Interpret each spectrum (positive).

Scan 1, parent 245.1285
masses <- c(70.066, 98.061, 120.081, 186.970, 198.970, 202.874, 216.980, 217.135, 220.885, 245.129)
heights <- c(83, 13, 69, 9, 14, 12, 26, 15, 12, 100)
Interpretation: Tentatively cyclo(L-Phe-D-Pro), O=C1NC(Cc2ccccc2)C(=O)N2CCCC12 or a related isomer (C14H16N2O2, [M+H]+). Class: Carboxylic acids and derivatives. Confidence 0.56. Retention 0.6 min.
Candidates for C14H16N2O2 [M+H]+, with the chance of each: cyclo(L-Phe-D-Pro), O=C1NC(Cc2ccccc2)C(=O)N2CCCC12 0.56; something else 0.44
Fragment ions: 70.066 C4H8N+; 98.061 C5H8NO+; 120.081 C8H10N+; 217.135 C13H17N2O+; 245.129 precursor

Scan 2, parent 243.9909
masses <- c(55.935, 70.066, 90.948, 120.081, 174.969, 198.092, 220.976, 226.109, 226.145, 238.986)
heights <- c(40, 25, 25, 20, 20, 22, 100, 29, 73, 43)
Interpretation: Reads as inorganic or metal-containing ion. Confidence 0.65. Retention 0.6 min.

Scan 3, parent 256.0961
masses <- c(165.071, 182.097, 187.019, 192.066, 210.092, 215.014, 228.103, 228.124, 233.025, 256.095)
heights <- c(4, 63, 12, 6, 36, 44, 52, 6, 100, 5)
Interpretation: Neutral losses: CO to 228.103, CH2O2 to 210.092, C2H2O3 to 182.097. No confident formula. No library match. Retention 0.6 min.

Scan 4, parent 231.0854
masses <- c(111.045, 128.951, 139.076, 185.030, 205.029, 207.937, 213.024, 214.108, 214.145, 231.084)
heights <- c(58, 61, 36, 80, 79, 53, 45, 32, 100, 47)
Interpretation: By mass alone: 111.045 C6H7O2+. No confident formula. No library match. Retention 0.6 min.

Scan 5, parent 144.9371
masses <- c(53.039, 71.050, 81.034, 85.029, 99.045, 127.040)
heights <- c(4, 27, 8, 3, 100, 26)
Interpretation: No confident formula. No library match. Retention 0.6 min.

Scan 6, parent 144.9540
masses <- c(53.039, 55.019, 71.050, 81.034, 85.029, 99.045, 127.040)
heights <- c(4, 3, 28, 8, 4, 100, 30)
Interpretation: No confident formula. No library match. Retention 0.6 min.

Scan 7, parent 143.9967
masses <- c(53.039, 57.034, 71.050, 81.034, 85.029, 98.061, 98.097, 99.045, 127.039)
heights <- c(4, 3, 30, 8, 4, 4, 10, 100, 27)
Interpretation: By mass alone: 81.034 C5H5O+. No confident formula. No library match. Retention 0.6 min.

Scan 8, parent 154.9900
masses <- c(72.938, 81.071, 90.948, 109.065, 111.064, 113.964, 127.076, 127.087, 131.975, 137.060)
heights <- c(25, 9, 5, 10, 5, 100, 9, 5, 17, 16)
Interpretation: Reads as inorganic or metal-containing ion. Confidence 0.80. Retention 0.6 min.

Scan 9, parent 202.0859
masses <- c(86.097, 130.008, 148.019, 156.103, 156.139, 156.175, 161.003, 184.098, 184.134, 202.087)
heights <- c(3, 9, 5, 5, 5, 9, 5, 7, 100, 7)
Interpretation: Ion formula probably C12H12NO2+. This spectrum alone may not be enough to confirm it. Much of the strong signal is not assigned to this ion. Retention 0.7 min.

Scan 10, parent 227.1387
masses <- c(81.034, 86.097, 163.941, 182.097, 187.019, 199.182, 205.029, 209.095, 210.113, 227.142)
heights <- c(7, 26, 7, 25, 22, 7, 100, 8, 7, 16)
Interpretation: Ion formula probably C11H19N2O3+. This spectrum alone may not be enough to confirm it. Much of the strong signal is not assigned to this ion. Retention 0.7 min.

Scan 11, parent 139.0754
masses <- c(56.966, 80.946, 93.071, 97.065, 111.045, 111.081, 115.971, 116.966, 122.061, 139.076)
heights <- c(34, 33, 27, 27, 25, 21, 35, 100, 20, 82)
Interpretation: Composition C8H11O2+; not identified further. Retention 0.7 min.

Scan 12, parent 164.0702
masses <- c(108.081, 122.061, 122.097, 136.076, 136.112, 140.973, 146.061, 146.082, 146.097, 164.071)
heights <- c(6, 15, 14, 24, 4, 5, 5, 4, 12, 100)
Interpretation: C9H10NO2+; most likely C9H9NO2 as [M+H]+. No structure assigned. Confidence 0.78. Retention 0.7 min.
Fragment ions: 108.081 C7H10N+; 122.061 C7H8NO+; 136.076 C8H10NO+; 146.061 C9H8NO+; 164.071 precursor

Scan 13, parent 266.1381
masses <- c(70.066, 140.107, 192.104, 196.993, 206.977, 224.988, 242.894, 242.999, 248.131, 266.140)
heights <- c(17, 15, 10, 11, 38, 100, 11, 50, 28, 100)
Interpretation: By mass alone: 70.066 C4H8N+. No confident formula. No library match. Retention 0.7 min.

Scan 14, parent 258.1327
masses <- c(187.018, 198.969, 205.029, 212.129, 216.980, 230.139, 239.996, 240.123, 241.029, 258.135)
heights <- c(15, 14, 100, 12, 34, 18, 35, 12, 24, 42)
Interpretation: Neutral losses: H2O to 240.123, CO to 230.139, CH2O2 to 212.129. No confident formula. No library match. Retention 0.7 min.

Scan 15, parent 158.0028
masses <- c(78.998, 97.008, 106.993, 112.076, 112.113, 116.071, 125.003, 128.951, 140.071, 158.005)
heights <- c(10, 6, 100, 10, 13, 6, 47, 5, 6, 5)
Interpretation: No confident formula. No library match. Retention 0.7 min.

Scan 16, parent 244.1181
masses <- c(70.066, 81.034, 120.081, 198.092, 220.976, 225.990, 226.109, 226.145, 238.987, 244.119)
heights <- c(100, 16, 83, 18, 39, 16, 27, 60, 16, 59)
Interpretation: Neutral losses: H2O to 226.109. By mass alone: 120.081 C8H10N+, 81.034 C5H5O+, 70.066 C4H8N+. No confident formula. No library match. Retention 0.7 min.

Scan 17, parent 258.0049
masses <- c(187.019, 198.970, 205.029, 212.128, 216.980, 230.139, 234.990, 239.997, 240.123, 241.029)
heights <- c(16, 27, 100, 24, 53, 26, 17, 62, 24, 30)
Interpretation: Neutral losses: H2O to 239.997. No confident formula. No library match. Retention 0.7 min.

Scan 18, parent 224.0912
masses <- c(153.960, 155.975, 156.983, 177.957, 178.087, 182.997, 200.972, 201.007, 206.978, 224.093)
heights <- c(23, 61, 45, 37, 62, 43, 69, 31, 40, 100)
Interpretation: Ion formula probably C11H14NO4+. Much of the strong signal is not assigned to this ion. Retention 0.7 min.

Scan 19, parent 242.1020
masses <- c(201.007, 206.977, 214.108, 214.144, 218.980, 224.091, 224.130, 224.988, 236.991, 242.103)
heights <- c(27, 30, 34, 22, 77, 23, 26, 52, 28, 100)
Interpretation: C11H16NO5+; most likely C11H15NO5 as [M+H]+. No structure assigned. Retention 0.7 min.

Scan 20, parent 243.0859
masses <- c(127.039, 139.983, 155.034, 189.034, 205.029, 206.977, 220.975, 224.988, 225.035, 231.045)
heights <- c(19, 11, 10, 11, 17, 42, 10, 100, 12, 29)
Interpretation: No confident formula. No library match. Retention 0.7 min.

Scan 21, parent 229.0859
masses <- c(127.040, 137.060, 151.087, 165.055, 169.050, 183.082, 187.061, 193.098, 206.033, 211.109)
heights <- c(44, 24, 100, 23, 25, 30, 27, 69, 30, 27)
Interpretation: Ion formula probably C14H13O3+. Much of the strong signal is not assigned to this ion. Retention 0.8 min.

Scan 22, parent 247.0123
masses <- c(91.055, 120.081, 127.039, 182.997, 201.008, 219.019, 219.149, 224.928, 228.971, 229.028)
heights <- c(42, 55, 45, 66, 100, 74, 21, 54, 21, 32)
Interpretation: Reads as metal adduct ion. Confidence 0.51. Retention 0.8 min.

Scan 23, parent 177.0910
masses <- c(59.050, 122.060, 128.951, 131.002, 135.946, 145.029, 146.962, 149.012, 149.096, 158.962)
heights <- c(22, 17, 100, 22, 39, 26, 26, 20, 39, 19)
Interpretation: Ion formula probably C11H13O2+. Much of the strong signal is not assigned to this ion. Retention 0.8 min.

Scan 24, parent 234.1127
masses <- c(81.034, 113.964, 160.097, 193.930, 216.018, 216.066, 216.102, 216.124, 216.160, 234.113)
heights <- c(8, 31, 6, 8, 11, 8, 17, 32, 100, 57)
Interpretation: Ion formula probably C13H16NO3+. This ion alone may not settle the call. Much of the strong signal is not assigned to this ion. Retention 0.8 min.

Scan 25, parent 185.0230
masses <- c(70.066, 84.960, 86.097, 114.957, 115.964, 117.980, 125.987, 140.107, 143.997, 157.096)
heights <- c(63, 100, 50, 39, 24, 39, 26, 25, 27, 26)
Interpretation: Reads as inorganic or metal-containing ion. This scan alone may not settle the call. Confidence 0.78. Retention 0.8 min.

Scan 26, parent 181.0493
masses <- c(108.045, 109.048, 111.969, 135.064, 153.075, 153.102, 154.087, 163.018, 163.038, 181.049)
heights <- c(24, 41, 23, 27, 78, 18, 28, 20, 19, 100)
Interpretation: By mass alone: 108.045 C6H6NO+. No confident formula. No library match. Retention 0.8 min.

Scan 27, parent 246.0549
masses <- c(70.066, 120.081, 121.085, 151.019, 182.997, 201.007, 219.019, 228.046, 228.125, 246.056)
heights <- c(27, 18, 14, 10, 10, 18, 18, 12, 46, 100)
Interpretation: Neutral losses: H2O to 228.046. By mass alone: 120.081 C8H10N+, 70.066 C4H8N+. No confident formula. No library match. Retention 0.8 min.

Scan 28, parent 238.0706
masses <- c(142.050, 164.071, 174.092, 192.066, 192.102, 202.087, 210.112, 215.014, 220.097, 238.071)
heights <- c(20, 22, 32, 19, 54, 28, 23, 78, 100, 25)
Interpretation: Ion formula probably C11H12NO5+. Retention 0.9 min.

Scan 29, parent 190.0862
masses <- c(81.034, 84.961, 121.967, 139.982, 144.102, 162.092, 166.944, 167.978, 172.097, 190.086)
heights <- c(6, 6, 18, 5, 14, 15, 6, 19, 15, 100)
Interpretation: Ion formula probably C11H12NO2+. Retention 0.9 min.

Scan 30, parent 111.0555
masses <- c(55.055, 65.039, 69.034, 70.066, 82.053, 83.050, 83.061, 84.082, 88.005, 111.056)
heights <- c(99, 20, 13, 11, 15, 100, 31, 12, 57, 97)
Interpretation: Neutral losses: CO to 83.061. By mass alone: 83.061 C4H7N2+, 83.050 C5H7O+, 69.034 C4H5O+, 65.039 C5H5+, 55.055 C4H7+. No confident formula. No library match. Retention 0.9 min.

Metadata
Source given for the study: cereal vinegar sediment (food)
Instrument: Q Exactive HF-X
Study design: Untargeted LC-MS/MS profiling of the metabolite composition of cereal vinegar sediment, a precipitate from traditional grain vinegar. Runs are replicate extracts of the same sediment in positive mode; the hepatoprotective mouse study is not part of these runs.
Material: cereal vinegar sediment
Extract: 80% methanol
Method: positive mode, HSS T3, Q Exactive HF-X
Study: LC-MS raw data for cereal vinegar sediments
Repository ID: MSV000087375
